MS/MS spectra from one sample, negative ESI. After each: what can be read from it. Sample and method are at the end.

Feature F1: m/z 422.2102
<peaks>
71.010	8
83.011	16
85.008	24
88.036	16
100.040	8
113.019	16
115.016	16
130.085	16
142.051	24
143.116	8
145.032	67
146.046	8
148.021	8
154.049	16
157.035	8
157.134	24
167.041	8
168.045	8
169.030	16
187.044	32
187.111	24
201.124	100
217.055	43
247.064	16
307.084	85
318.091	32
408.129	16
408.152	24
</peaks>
Small ions: 142.051 C6H8NO3-, 100.040 C4H6NO2-. Observed at 4.5 min.

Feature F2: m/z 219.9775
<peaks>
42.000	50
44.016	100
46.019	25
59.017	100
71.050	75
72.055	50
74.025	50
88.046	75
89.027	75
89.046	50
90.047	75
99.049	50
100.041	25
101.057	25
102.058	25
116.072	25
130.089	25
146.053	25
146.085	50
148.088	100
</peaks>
Not annotated. The spectrum may be mixed. Observed at 4.5 min.

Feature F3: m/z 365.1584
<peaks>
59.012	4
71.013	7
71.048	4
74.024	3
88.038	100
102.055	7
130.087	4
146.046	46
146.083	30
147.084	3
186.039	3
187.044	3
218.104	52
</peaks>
Small ions: 102.055 C4H8NO2-, 71.013 C3H3O2-. Observed at 4.5 min.

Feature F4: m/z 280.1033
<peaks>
58.030	4 C2H4NO-
59.014	100 C2H3O2-
71.014	7 C3H3O2-
83.014	6 C4H3O2- (loss of C6H15NO6)
88.041	5 C3H6NO2- (loss of C7H12O6)
89.023	31 C3H5O3- (loss of C7H13NO5)
100.041	39 C4H6NO2- (loss of C6H12O6)
101.026	16
119.032	20
142.051	2
146.082	8 C6H12NO3- (loss of C4H6O5)
</peaks>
Likely formula C10H19NO8 ([M-H]-, ion C10H18NO8-). Observed at 4.5 min.
Chance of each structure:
N-(3,4,5,6,7,8-hexahydroxy-1-oxooctan-2-yl)acetamide, CC(=O)NC(C=O)C(O)C(O)C(O)C(O)C(O)CO as [M-H]- 0.28
N-Acetyl-D-Mannosamine, CC(=O)NC(C=O)C(O)C(O)C(O)CO as [M+CH3COO]- 0.09
O=CC(NC(=O)CC(O)CO)C(O)C(O)C(O)CO as [M-H]- (in silico) 0.04
none of these 0.59

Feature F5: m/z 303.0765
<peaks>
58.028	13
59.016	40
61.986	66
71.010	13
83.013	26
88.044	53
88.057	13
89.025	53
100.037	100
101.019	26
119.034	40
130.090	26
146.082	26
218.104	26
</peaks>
Small ions: 146.082 C6H12NO3-, 89.025 C3H5O3-. Commonly read as 89.025 (lactate), though other structures fit. Observed at 4.5 min.

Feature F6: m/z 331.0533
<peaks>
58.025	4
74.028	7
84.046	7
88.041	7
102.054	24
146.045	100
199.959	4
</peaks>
Small ions: 88.041 C3H6NO2-. Ranked ion formulas (unconfirmed): C10H11N4O9-, score 0.41. Observed at 4.5 min.

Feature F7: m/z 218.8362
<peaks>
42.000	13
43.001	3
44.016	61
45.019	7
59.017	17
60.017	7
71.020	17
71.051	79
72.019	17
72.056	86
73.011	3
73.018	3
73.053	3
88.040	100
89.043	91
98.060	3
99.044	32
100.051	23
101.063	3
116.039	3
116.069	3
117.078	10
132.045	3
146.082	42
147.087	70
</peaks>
Unassigned. Observed at 4.5 min.

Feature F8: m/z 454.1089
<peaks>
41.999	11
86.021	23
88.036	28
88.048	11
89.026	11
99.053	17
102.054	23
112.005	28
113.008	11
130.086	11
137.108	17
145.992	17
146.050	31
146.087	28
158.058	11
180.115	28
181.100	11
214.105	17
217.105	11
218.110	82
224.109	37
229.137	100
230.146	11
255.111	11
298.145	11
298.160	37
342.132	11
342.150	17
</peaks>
Small ions: 137.108 C8H13N2-, 112.005 C4H2NO3-. Observed at 4.5 min.

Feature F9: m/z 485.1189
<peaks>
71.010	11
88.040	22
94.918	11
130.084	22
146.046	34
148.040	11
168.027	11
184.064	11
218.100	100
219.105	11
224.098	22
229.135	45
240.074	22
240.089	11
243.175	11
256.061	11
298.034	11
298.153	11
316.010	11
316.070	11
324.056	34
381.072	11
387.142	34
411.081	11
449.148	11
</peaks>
Mass differences fit H3PO4 to 387.142. Small ions: 88.040 C3H6NO2-. Observed at 4.5 min.

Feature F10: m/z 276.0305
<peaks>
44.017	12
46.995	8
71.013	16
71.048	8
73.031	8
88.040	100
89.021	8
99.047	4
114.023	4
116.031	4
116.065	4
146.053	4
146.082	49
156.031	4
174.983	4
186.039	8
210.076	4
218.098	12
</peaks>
Small ions: 88.040 C3H6NO2-, 71.013 C3H3O2-. The spectrum may be mixed. Observed at 4.5 min.

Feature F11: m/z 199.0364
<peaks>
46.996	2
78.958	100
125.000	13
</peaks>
Best ion formula, uncertain: C5H12O6P-. A better scan would help confirm this. Observed at 4.6 min.

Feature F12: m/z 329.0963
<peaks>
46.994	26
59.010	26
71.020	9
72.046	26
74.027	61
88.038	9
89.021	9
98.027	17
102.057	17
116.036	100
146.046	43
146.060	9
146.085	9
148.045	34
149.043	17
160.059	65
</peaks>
Small ions: 116.036 C4H6NO3-, 102.057 C4H8NO2-, 72.046 C3H6NO-. Observed at 4.6 min.

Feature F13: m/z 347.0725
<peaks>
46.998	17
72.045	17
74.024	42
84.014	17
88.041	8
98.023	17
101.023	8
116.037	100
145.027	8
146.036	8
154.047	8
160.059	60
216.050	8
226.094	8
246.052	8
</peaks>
Small ions: 88.041 C3H6NO2-, 74.024 C2H4NO2-, 72.045 C3H6NO-. Commonly read as 74.024 (glycinate), though other structures fit. Observed at 4.6 min.

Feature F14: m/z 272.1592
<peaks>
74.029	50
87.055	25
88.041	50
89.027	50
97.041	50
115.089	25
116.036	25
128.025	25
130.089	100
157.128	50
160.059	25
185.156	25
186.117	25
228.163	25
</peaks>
Small ions: 88.041 C3H6NO2-. The spectrum may be mixed. Observed at 4.7 min.

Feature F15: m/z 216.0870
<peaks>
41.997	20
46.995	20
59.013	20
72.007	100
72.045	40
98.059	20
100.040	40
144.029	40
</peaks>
The ion is C9H14NO5-. The spectrum may be mixed. Observed at 4.7 min.

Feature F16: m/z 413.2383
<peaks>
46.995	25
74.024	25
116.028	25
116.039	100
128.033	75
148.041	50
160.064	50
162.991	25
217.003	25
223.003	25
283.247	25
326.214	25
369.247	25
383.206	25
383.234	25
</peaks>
Mass differences fit CO2 to 369.247. Small ions: 74.024 C2H4NO2-. Commonly read as 74.024 (glycinate), though other structures fit. Observed at 4.7 min.

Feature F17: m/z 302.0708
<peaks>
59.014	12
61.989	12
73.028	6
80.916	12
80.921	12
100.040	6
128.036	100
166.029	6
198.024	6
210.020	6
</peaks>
Small ions: 128.036 C5H6NO3-, 100.040 C4H6NO2-, 59.014 C2H3O2-. Ranked ion formulas (unconfirmed): C12H16NO6S-, score 0.13. Observed at 4.7 min.

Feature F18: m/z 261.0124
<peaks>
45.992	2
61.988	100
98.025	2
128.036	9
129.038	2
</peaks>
Ranked ion formulas (unconfirmed): C7H9N4O3S2-, score 0.35. Observed at 4.7 min.

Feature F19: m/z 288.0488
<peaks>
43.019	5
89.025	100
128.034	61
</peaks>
Ranked ion formulas (unconfirmed): C7H15NO9P-, score 0.80. Under C7H15NO9P-: assigned ions: 128.034 C5H6NO3-, 89.025 C3H5O3-, 43.019 C2H3O-. Observed at 4.7 min.

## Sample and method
Source: Homo sapiens
MS platform: ABI Sciex 6600 TripleTOF
Genotype: circLARP2 knockout
Strain: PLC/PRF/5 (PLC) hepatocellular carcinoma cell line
Material: Cultured cells
Sample: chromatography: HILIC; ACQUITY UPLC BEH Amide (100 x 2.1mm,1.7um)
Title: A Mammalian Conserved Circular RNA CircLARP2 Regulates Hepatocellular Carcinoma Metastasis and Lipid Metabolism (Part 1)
